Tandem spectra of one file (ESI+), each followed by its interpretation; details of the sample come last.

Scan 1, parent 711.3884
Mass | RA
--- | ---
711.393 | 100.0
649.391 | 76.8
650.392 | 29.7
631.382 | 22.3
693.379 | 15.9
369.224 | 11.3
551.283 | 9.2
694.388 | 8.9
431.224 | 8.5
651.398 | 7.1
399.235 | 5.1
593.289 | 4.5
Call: Ranked ion formulas (unconfirmed): C44H55O8+ (score 0.52, explains 100%). If right, neutral C44H54O8, [M+H]+. Under C44H55O8+: peaks explained: 693.379 C44H53O7+, 649.391 C43H53O5+, 631.382 C43H51O4+, 593.289 C38H41O6+, 551.283 C36H39O5+, 431.224 C28H31O4+. Losses from the precursor: H2O to 693.379. tR 7.5 min.

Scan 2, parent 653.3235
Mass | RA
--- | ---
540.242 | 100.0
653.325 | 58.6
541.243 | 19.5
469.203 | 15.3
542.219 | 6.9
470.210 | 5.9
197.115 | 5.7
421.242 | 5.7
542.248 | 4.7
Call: Ion C31H46N6NaO8+, likely [M+Na]+ of C31H46N6O8; structure open. Another ion of the same compound would help confirm this. Confidence 0.84. tR 8.1 min.
Peaks:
  542.219 C24H33N5NaO8+ loss of C7H13N
  653.325 C31H46N6NaO8+ precursor

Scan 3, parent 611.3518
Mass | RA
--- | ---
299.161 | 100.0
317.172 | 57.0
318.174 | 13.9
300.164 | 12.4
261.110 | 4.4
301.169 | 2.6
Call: Ranked ion formulas (unconfirmed): C29H56O11P+ (score 0.11, explains 100%). tR 9.3 min.

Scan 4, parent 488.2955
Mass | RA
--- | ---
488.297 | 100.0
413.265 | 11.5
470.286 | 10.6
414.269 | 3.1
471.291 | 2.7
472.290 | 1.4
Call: [M+Na]+ of C26H43NO6; probably glycocholic acid, CC(CCC(=O)NCC(=O)O)C1CCC2C3C(O)CC4CC(O)CCC4(C)C3CC(O)C12C or a near isomer. Likely class: Steroids and steroid derivatives. Confidence 0.81. tR 9.8 min.
Peaks:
  413.265 C24H38NaO4+ loss of C2H5NO2
  470.286 C26H41NNaO5+ loss of H2O
  488.297 C26H43NNaO6+ precursor
Chance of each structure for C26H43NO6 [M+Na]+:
  glycocholic acid, CC(CCC(=O)NCC(=O)O)C1CCC2C3C(O)CC4CC(O)CCC4(C)C3CC(O)C12C, p=0.39
  CC(CCC(=O)NCC(=O)O)C1CCC2C3CC(O)C4CC(O)CCC4(C)C3CC(O)C12C, p=0.11
  CC(CCC(=O)NCC(=O)O)C1CCC2C3(O)CCC4CC(O)CCC4(C)C3CC(O)C12C, p=0.05
  none of these, p=0.45

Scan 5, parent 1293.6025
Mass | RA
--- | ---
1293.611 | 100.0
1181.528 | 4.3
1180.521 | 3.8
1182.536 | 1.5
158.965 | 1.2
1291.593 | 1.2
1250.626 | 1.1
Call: [M+Na]+ of C62H86N12O17; a weak lead is Actinomycin X0(beta), Cc1c2oc3c(C)ccc(C(=O)NC4C(=O)NC(C(C)C)C(=O)N5CCCC5C(=O)N(C)CC(=O)N(C)C(C(C)C)C(=O)OC4C)c3nc-2c(C(=O)NC2C(=O)NC(C(C)C)C(=O)N3CC(O)CC3C(=O)N(C)CC(=O)N(C)C(C(C)C)C(=O)OC2C)c(N)c1=O or something close to it. Likely class: Peptidomimetics. A better scan would help confirm this. Confidence 0.63. tR 10.4 min.
Chance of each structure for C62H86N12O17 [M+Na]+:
  Actinomycin X0(beta), Cc1c2oc3c(C)ccc(C(=O)NC4C(=O)NC(C(C)C)C(=O)N5CCCC5C(=O)N(C)CC(=O)N(C)C(C(C)C)C(=O)OC4C)c3nc-2c(C(=O)NC2C(=O)NC(C(C)C)C(=O)N3CC(O)CC3C(=O)N(C)CC(=O)N(C)C(C(C)C)C(=O)OC2C)c(N)c1=O, p=0.26
  Cc1c2oc3c(C)c(O)c(N)c(C(=O)NC4C(=O)NC(C(C)C)C(=O)N5CCCC5C(=O)N(C)CC(=O)N(C)C(C(C)C)C(=O)OC4C)c3nc-2c(C(=O)NC2C(=O)NC(C(C)C)C(=O)N3CCCC3C(=O)N(C)CC(=O)N(C)C(C(C)C)C(=O)OC2C)cc1=O, p=0.13
  Cc1c2oc3c(C)ccc(C(=O)NC4C(=O)NC(C(C)C)C(=O)N5CC(O)CC5C(=O)N(C)CC(=O)N(C)C(C(C)C)C(=O)OC4C)c3nc-2c(C(=O)NC2C(=O)NC(C(C)C)C(=O)N3CCCC3C(=O)N(C)CC(=O)N(C)C(C(C)C)C(=O)OC2C)c(N)c1=O, p=0.07
  none of these, p=0.54

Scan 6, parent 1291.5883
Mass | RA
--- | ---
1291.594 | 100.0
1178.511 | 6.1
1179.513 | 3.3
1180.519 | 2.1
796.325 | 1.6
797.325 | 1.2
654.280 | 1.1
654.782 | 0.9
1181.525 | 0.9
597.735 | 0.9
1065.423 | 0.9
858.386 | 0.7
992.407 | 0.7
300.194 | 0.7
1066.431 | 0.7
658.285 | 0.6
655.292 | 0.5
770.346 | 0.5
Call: Tentative composition C62H84N12NaO17+. Confidence 0.59. tR 10.7 min.
Chance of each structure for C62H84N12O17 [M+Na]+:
  Actinomycin X2, Cc1c2oc3c(C)ccc(C(=O)NC4C(=O)NC(C(C)C)C(=O)N5CCCC5C(=O)N(C)CC(=O)N(C)C(C(C)C)C(=O)OC4C)c3nc-2c(C(=O)NC2C(=O)NC(C(C)C)C(=O)N3CC(=O)CC3C(=O)N(C)CC(=O)N(C)C(C(C)C)C(=O)OC2C)c(N)c1=O, p=0.12
  RSP 01, Cc1c2oc3c(C)ccc(C(=O)NC4C(=O)NC(C(C)C)C(=O)N5CCCC5C(=O)N(C)CC(=O)N(C)C(C(C)C)C(=O)OC4C)c3nc-2c(C(=O)NC2C(=O)NC(C(C)C)C(=O)N3C(=O)CCC3C(=O)N(C)CC(=O)N(C)C(C(C)C)C(=O)OC2C)c(N)c1=O, p=0.11
  Cc1c2oc3c(C)ccc(C(=O)NC4C(=O)NC(C(C)C)C(=O)N5CCCC5C(=O)N(C)CC(=O)N(C)C(C(C)C)C(=O)OC4C(C)C)c3nc-2c(C(=O)NC2C(=O)NC(C(C)C)C(=O)N3CC(=O)CC3C(=O)N(C)CC(=O)N(C)C(C)C(=O)OC2C)c(N)c1=O (in silico), p=0.07
  Actinomycin Z4, Cc1c2oc3c(C)ccc(C(=O)NC4C(=O)NC(C(C)C)C(=O)N5C(C)CCC5C(=O)N(C)CC(=O)N(C)C(C(C)C)C(=O)OC4C)c3nc-2c(C(=O)NC2C(=O)NC(C(C)C)C(=O)N3C(C)C(=O)CC3C(=O)N(C)CC(=O)N(C)C(C)C(=O)OC2C)c(N)c1=O, p=0.07
  none of these, p=0.63

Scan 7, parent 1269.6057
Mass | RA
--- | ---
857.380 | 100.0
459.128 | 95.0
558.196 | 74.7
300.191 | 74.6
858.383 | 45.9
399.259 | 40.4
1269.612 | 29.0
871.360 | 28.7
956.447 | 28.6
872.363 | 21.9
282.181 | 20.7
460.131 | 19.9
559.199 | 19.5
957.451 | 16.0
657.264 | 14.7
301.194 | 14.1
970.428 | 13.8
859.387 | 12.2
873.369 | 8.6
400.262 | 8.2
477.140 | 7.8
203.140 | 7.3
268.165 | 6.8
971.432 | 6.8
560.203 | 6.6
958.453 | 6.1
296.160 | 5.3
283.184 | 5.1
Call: [M+H]+ of C62H84N12O17; a weak lead is actinomycin X2, Cc1c2oc3c(C)ccc(C(=O)NC4C(=O)NC(C(C)C)C(=O)N5CC(=O)CC5C(=O)N(C)CC(=O)N(C)C(C(C)C)C(=O)OC4C)c3nc-2c(C(=O)NC2C(=O)NC(C(C)C)C(=O)N3CCCC3C(=O)N(C)CC(=O)N(C)C(C(C)C)C(=O)OC2C)c(N)c1=O or something close to it. Confidence 0.52. tR 10.7 min.
Peaks:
  203.140 C9H19N2O3+
  1269.612 C62H85N12O17+ precursor
Chance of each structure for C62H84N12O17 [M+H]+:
  Actinomycin X2, Cc1c2oc3c(C)ccc(C(=O)NC4C(=O)NC(C(C)C)C(=O)N5CCCC5C(=O)N(C)CC(=O)N(C)C(C(C)C)C(=O)OC4C)c3nc-2c(C(=O)NC2C(=O)NC(C(C)C)C(=O)N3CC(=O)CC3C(=O)N(C)CC(=O)N(C)C(C(C)C)C(=O)OC2C)c(N)c1=O, p=0.23
  RSP 01, Cc1c2oc3c(C)ccc(C(=O)NC4C(=O)NC(C(C)C)C(=O)N5CCCC5C(=O)N(C)CC(=O)N(C)C(C(C)C)C(=O)OC4C)c3nc-2c(C(=O)NC2C(=O)NC(C(C)C)C(=O)N3C(=O)CCC3C(=O)N(C)CC(=O)N(C)C(C(C)C)C(=O)OC2C)c(N)c1=O, p=0.04
  none of these, p=0.73

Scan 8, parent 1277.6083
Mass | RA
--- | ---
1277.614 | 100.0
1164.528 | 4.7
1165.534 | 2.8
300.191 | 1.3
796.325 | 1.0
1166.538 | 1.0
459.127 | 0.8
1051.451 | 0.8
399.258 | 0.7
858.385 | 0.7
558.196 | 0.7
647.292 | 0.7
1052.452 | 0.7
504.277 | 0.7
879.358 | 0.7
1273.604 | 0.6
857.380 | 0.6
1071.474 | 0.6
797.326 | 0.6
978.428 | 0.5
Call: [M+Na]+ of C62H86N12O16; a weak lead is Actinomycin D-CD, CCC(C)C1NC(=O)C(NC(=O)c2cccc3oc4c(C)c(=O)c(N)c(C(=O)NC5C(=O)NC(C(C)C)C(=O)N6CCCC6C(=O)N(C)CC(=O)N(C)C(C(C)C)C(=O)OC5C)c-4nc23)C(C)OC(=O)C(C(C)C)N(C)C(=O)CN(C)C(=O)C2CCCN2C1=O or something close to it. Likely class: Peptidomimetics. Confidence 0.60. tR 10.9 min.
Chance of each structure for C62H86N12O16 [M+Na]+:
  Actinomycin D, Cc1c2oc3c(C)ccc(C(=O)NC4C(=O)NC(C(C)C)C(=O)N5CCCC5C(=O)N(C)CC(=O)N(C)C(C(C)C)C(=O)OC4C)c3nc-2c(C(=O)NC2C(=O)NC(C(C)C)C(=O)N3CCCC3C(=O)N(C)CC(=O)N(C)C(C(C)C)C(=O)OC2C)c(N)c1=O, p=0.30
  Actinomycin D-CD, CCC(C)C1NC(=O)C(NC(=O)c2cccc3oc4c(C)c(=O)c(N)c(C(=O)NC5C(=O)NC(C(C)C)C(=O)N6CCCC6C(=O)N(C)CC(=O)N(C)C(C(C)C)C(=O)OC5C)c-4nc23)C(C)OC(=O)C(C(C)C)N(C)C(=O)CN(C)C(=O)C2CCCN2C1=O, p=0.22
  Cc1c2oc3c(C)ccc(C(=O)OC(C)C4NC(=O)C(C(C)C)N(C)C(=O)CN(C)C(=O)C5CCCN5C(=O)C(C(C)C)NC4=O)c3nc-2c(C(=O)OC(C)C2NC(=O)C(C(C)C)N(C)C(=O)CN(C)C(=O)C3CCCN3C(=O)C(C(C)C)NC2=O)c(N)c1=O, p=0.10
  CCC(C)C1NC(=O)C(NC(=O)c2c3nc4c(C(=O)NC5C(=O)NC(C(C)CC)C(=O)N6CCCC6C(=O)N(C)CC(=O)NC(C(C)C)C(=O)OC5C)ccc(C)c4oc-3c(C)c(=O)c2N)C(C)OC(=O)C(C(C)C)NC(=O)CN(C)C(=O)C2CCCN2C1=O, p=0.06
  none of these, p=0.32

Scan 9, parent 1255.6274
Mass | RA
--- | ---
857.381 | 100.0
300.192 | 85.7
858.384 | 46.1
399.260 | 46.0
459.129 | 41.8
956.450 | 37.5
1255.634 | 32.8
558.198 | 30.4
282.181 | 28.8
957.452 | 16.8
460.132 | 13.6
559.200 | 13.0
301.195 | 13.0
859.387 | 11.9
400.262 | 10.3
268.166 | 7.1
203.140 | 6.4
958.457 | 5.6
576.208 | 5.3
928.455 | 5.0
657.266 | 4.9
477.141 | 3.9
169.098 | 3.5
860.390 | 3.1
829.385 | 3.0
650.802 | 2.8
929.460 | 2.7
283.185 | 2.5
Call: [M+H]+ of C62H86N12O16; a weak lead is Actinomycin D, Cc1c2oc3c(C)ccc(C(=O)NC4C(=O)NC(C(C)C)C(=O)N5CCCC5C(=O)N(C)CC(=O)N(C)C(C(C)C)C(=O)OC4C)c3nc-2c(C(=O)NC2C(=O)NC(C(C)C)C(=O)N3CCCC3C(=O)N(C)CC(=O)N(C)C(C(C)C)C(=O)OC2C)c(N)c1=O or something close to it. Likely class: Peptidomimetics. Confidence 0.67. tR 11.0 min.
Peaks:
  203.140 C9H19N2O3+
  1255.634 C62H87N12O16+ precursor
Chance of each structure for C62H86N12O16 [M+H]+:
  Actinomycin D, Cc1c2oc3c(C)ccc(C(=O)NC4C(=O)NC(C(C)C)C(=O)N5CCCC5C(=O)N(C)CC(=O)N(C)C(C(C)C)C(=O)OC4C)c3nc-2c(C(=O)NC2C(=O)NC(C(C)C)C(=O)N3CCCC3C(=O)N(C)CC(=O)N(C)C(C(C)C)C(=O)OC2C)c(N)c1=O, p=0.67
  Cc1c2oc3c(C)ccc(C(N)=O)c3nc-2c(C(=O)N(C2C(=O)NC(C(C)C)C(=O)N3CCCC3C(=O)N(C)CC(=O)N(C)C(C(C)C)C(=O)OC2C)C2C(=O)NC(C(C)C)C(=O)N3CCCC3C(=O)N(C)CC(=O)N(C)C(C(C)C)C(=O)OC2C)c(N)c1=O, p=0.10
  Cc1c2nc3c(C)ccc(C(=O)NC4C(=O)NC(C(C)C)C(=O)N5CCCC5C(=O)N(C)CC(=O)N(C)C(C(C)C)C(=O)OC4C)c3oc-2c(C(=O)NC2C(=O)NC(C(C)C)C(=O)N3CCCC3C(=O)N(C)CC(=O)N(C)C(C(C)C)C(=O)OC2C)c(=O)c1N, p=0.07
  Actinomycin D-CD, CCC(C)C1NC(=O)C(NC(=O)c2cccc3oc4c(C)c(=O)c(N)c(C(=O)NC5C(=O)NC(C(C)C)C(=O)N6CCCC6C(=O)N(C)CC(=O)N(C)C(C(C)C)C(=O)OC5C)c-4nc23)C(C)OC(=O)C(C(C)C)N(C)C(=O)CN(C)C(=O)C2CCCN2C1=O, p=0.04
  Cc1c2oc3c(C)ccc(C(=O)OC(C)C4NC(=O)C(C(C)C)N(C)C(=O)CN(C)C(=O)C5CCCN5C(=O)C(C(C)C)NC4=O)c3nc-2c(C(=O)OC(C)C2NC(=O)C(C(C)C)N(C)C(=O)CN(C)C(=O)C3CCCN3C(=O)C(C(C)C)NC2=O)c(N)c1=O, p=0.04
  none of these, p=0.08

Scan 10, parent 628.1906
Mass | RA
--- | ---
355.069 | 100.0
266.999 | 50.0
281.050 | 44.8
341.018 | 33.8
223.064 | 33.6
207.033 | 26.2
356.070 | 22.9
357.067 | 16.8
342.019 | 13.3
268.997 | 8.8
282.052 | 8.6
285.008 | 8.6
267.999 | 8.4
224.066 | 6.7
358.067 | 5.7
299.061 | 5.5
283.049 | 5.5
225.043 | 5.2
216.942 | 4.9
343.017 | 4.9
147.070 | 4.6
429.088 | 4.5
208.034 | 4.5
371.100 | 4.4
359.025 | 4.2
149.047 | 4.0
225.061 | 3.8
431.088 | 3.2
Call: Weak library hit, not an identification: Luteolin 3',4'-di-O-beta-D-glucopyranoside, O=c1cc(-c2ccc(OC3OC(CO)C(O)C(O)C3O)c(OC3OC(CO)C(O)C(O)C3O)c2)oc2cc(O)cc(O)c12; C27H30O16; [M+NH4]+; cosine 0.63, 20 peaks. tR 12.6 min.

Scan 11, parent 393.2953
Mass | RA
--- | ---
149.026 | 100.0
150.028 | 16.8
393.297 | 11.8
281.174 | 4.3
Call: Ion C22H42NaO4+, likely [M+Na]+ of C22H42O4; structure open. Much of the strong signal is not assigned to this ion. tR 13.1 min.

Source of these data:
Source: Streptomyces
Instrument: Bruker maXis ESI Quadrupole TOF
Sample metadata: medium: YPM agar; material: agar culture extract; extract: methanol, solid phase extraction
Accession: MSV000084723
